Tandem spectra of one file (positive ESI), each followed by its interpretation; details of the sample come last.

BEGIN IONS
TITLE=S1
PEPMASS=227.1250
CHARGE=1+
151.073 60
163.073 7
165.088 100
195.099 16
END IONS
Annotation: Tentative composition C8H15N6O2+. Another ion of the same compound would help confirm this. Estimated probability 0.67. Eluted at 176 s.
Assigned peaks: 195.099: C7H11N6O+ (loss of CH4O); 165.088: C6H9N6+ (loss of C2H6O2); 163.073: C6H7N6+ (loss of C2H8O2)

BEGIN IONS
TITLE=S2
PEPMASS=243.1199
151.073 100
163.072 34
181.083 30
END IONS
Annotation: Tentative composition C8H15N6O3+. Estimated probability 0.61. Eluted at 176 s.
Assigned peaks: 181.083: C6H9N6O+ (loss of C2H6O2); 163.072: C6H7N6+ (loss of C2H8O3)

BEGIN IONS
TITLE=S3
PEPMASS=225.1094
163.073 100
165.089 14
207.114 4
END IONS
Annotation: Tentative composition C10H18NaO4+. This spectrum alone may not be enough to confirm it. Estimated probability 0.60. Eluted at 176 s.
Assigned peaks: 165.089: C8H14NaO2+ (loss of C2H4O2); 163.073: C8H12NaO2+ (loss of C2H6O2)

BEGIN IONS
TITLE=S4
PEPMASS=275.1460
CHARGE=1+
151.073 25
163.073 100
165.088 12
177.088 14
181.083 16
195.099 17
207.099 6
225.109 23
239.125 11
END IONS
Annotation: Tentative composition C9H19N6O4+. Estimated probability 0.61. Eluted at 178 s.
Ranked candidates for C9H18N6O4 [M+H]+: 0.09 COCN(CO)c1nc(N)nc(N(CO)COC)n1 (in silico); 0.07 COCN(COC)c1nc(N)nc(N(CO)CO)n1; 0.04 COCNc1nc(NCOC)nc(N(CO)CO)n1; 0.80 none of these
Assigned peaks: 239.125: C9H15N6O2+ (loss of 2 H2O); 225.109: C8H13N6O2+ (loss of CH6O2); 207.099: C8H11N6O+ (loss of CH8O3); 195.099: C7H11N6O+ (loss of C2H8O3); 181.083: C6H9N6O+ (loss of C3H10O3)

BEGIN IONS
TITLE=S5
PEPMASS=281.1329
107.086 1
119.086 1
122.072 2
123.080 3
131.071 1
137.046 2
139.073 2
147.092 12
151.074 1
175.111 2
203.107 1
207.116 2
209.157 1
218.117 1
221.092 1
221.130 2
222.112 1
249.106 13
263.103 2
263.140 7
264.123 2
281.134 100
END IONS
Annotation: Ion formula C9H18N6NaO3+; adduct and structure open. Another ion of the same compound would help confirm this. Eluted at 178 s.

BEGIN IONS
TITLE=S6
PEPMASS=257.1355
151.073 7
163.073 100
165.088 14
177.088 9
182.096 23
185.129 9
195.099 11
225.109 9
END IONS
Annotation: No formula scored well. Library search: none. Eluted at 180 s.

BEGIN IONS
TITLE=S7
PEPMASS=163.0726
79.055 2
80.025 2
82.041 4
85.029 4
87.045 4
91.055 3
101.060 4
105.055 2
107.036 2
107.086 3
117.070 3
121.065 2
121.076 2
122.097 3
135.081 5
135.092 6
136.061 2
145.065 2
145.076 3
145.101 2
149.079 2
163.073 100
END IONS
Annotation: The ion at 82.041 would be the monomer if this is a proton-bound dimer. Mass differences fit HCN to 136.061. Low-mass fragments fit 121.076 C7H9N2+, 121.065 C8H9O+, 107.086 C8H11+, 107.036 C4H3N4+, 105.055 C4H9O3+, 101.060 C5H9O2+, 91.055 C7H7+, 87.045 C4H7O2+, 85.029 C4H5O2+. Often a marker: 91.055 (benzyl or tropylium); isomers are possible. No formula scored well. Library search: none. Eluted at 180 s.

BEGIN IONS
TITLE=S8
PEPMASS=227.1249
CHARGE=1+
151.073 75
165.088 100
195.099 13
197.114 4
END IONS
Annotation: Tentative composition C8H15N6O2+. Another ion of the same compound would help confirm this. Estimated probability 0.69. Eluted at 181 s.
Assigned peaks: 197.114: C7H13N6O+ (loss of CH2O); 195.099: C7H11N6O+ (loss of CH4O); 165.088: C6H9N6+ (loss of C2H6O2)

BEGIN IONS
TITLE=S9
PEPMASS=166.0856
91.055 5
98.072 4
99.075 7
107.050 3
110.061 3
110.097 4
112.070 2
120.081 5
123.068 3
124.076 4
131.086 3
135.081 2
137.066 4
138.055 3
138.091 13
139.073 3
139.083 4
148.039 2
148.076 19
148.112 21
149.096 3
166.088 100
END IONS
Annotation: Mass differences fit H2O to 148.076, CO to 138.091, CH2O2 to 120.081, C2H5NO2 to 91.055. Low-mass fragments fit 148.076 C9H10NO+, 138.091 C8H12NO+, 138.055 C7H8NO2+, 135.081 C9H11O+, 124.076 C7H10NO+, 120.081 C8H10N+, 110.097 C7H12N+, 110.061 C6H8NO+, 107.050 C7H7O+, 98.072 C4H8N3+, 91.055 C7H7+. Often a marker: 120.081 (phenylalanine immonium), 91.055 (benzyl or tropylium); isomers are possible. No formula scored well. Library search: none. Eluted at 182 s.

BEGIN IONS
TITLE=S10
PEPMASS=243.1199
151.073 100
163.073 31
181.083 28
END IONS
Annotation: Tentative composition C8H15N6O3+. Estimated probability 0.61. Eluted at 183 s.
Assigned peaks: 181.083: C6H9N6O+ (loss of C2H6O2); 163.073: C6H7N6+ (loss of C2H8O3)

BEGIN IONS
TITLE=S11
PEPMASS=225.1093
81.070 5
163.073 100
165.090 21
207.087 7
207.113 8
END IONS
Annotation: Tentative composition C10H18NaO4+. This spectrum alone may not be enough to confirm it. Estimated probability 0.60. Eluted at 183 s.
Assigned peaks: 165.090: C8H14NaO2+ (loss of C2H4O2); 163.073: C8H12NaO2+ (loss of C2H6O2); 81.070: C6H9+

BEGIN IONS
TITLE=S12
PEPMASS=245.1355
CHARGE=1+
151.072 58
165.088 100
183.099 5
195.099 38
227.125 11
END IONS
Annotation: Ion C8H17N6O3+, likely [M+H]+ of C8H16N6O3; structure open. Estimated probability 0.70. Eluted at 185 s.
Ranked candidates for C8H16N6O3 [M+H]+: 0.30 COCNc1nc(NCO)nc(NCOC)n1; 0.18 COCN(COC)c1nc(N)nc(NCO)n1; 0.52 none of these
Assigned peaks: 227.125: C8H15N6O2+ (loss of H2O); 195.099: C7H11N6O+ (loss of CH6O2); 183.099: C6H11N6O+ (loss of C2H6O2); 165.088: C6H9N6+ (loss of C2H8O3)

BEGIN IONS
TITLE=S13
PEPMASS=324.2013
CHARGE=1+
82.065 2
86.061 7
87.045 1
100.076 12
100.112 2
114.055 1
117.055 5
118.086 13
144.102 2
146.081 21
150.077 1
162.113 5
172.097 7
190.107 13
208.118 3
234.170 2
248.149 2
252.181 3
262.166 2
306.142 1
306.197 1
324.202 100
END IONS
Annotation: Ion C14H30NO7+, likely [M+H]+ of C14H29NO7; structure open. Estimated probability 0.70. Eluted at 185 s.
Assigned peaks: 324.202: C14H30NO7+ precursor; 262.166: C12H24NO5+ (loss of C2H6O2); 252.181: C11H26NO5+ (loss of C3H4O2); 248.149: C11H22NO5+ (loss of C3H8O2); 234.170: C11H24NO4+ (loss of C3H6O3); 208.118: C8H18NO5+; 190.107: C8H16NO4+; 172.097: C8H14NO3+; 162.113: C7H16NO3+; 146.081: C6H12NO3+; 144.102: C7H14NO2+; 118.086: C5H12NO2+; 117.055: C5H9O3+; 114.055: C5H8NO2+; 100.112: C6H14N+; 100.076: C5H10NO+; 87.045: C4H7O2+; 86.061: C4H8NO+; 82.065: C5H8N+

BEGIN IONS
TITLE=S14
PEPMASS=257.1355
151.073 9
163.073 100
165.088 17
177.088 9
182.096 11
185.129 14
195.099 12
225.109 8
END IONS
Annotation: No formula scored well. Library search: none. Eluted at 187 s.

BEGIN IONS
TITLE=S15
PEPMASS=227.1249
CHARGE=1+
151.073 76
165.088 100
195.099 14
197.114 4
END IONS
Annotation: Tentative composition C8H15N6O2+. Another ion of the same compound would help confirm this. Estimated probability 0.69. Eluted at 187 s.
Assigned peaks: 197.114: C7H13N6O+ (loss of CH2O); 195.099: C7H11N6O+ (loss of CH4O); 165.088: C6H9N6+ (loss of C2H6O2)

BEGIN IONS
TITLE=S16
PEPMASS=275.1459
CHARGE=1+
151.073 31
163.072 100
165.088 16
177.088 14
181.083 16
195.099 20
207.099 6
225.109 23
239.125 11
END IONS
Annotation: Tentative composition C9H19N6O4+. Estimated probability 0.61. Eluted at 190 s.
Ranked candidates for C9H18N6O4 [M+H]+: 0.09 COCN(CO)c1nc(N)nc(N(CO)COC)n1 (in silico); 0.07 COCN(COC)c1nc(N)nc(N(CO)CO)n1; 0.04 COCNc1nc(NCOC)nc(N(CO)CO)n1; 0.80 none of these
Assigned peaks: 239.125: C9H15N6O2+ (loss of 2 H2O); 225.109: C8H13N6O2+ (loss of CH6O2); 207.099: C8H11N6O+ (loss of CH8O3); 195.099: C7H11N6O+ (loss of C2H8O3); 181.083: C6H9N6O+ (loss of C3H10O3)

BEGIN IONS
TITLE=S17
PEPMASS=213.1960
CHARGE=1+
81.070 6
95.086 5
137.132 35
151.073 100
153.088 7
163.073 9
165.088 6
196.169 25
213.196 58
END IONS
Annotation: Tentative composition C12H25N2O+. Eluted at 192 s.

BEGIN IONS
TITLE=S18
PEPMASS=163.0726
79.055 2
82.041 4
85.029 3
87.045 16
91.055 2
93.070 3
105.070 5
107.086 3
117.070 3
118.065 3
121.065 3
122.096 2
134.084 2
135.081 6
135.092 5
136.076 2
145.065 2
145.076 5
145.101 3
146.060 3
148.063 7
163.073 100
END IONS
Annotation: Low-mass fragments fit 121.065 C8H9O+, 118.065 C8H8N+, 107.086 C8H11+, 93.070 C7H9+, 91.055 C7H7+, 87.045 C4H7O2+, 82.041 C3H4N3+, 79.055 C6H7+. Often a marker: 91.055 (benzyl or tropylium); isomers are possible. No formula scored well. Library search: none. Eluted at 192 s.

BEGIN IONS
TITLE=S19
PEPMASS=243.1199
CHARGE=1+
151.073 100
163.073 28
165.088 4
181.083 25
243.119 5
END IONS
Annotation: Tentative composition C8H15N6O3+. Estimated probability 0.61. Eluted at 195 s.
Assigned peaks: 243.119: C8H15N6O3+ precursor; 181.083: C6H9N6O+ (loss of C2H6O2); 165.088: C6H9N6+ (loss of C2H6O3); 163.073: C6H7N6+ (loss of C2H8O3)

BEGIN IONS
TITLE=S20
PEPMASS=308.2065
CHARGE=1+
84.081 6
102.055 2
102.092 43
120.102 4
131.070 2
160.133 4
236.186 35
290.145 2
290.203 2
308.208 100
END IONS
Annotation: Tentative composition C14H30NO6+. Estimated probability 0.53. Eluted at 195 s.
Assigned peaks: 308.208: C14H30NO6+ precursor; 236.186: C11H26NO4+ (loss of C3H4O2); 160.133: C8H18NO2+; 131.070: C6H11O3+; 120.102: C5H14NO2+; 102.092: C5H12NO+; 102.055: C4H8NO2+; 84.081: C5H10N+

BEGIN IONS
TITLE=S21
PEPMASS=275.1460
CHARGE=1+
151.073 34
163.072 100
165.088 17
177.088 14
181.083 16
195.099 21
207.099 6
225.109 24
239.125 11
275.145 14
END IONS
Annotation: Tentatively 2,5,8,11,14-Pentaoxahexadecan-16-ol, COCCOCCOCCOCCOCCO or a related isomer (C11H24O6, [M+Na]+). Class: Organooxygen compounds. Another ion of the same compound would help confirm this. Estimated probability 0.52. Eluted at 195 s.

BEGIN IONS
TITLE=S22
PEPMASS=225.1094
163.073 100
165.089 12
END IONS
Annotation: Tentative composition C10H18NaO4+. This spectrum alone may not be enough to confirm it. Estimated probability 0.63. Eluted at 197 s.
Assigned peaks: 165.089: C8H14NaO2+ (loss of C2H4O2); 163.073: C8H12NaO2+ (loss of C2H6O2)

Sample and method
Source given for the study: environmental samples
Acquired on: Q Exactive
Preparation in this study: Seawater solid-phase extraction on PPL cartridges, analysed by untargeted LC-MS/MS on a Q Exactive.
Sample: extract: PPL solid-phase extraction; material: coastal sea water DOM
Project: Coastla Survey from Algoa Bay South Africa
Keywords: DOM, South Africa, Algoa Bay, Environmental Metabolomics, NTS
Accession: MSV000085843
